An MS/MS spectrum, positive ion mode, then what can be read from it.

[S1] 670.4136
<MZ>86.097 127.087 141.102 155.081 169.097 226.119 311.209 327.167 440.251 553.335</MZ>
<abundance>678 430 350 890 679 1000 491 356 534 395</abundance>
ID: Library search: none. Candidate ion formulas, none certain: C31H56N7O9+, score 0.19. By mass alone: 169.097 C8H13N2O2+, 155.081 C7H11N2O2+, 127.087 C6H11N2O+, 86.097 C5H12N+. Often a marker: 86.097 (leucine or isoleucine immonium); isomers are possible. RT 279 s.

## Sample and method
Source given for the study: environmental samples
Mass spectrometer: Q Exactive
Preparation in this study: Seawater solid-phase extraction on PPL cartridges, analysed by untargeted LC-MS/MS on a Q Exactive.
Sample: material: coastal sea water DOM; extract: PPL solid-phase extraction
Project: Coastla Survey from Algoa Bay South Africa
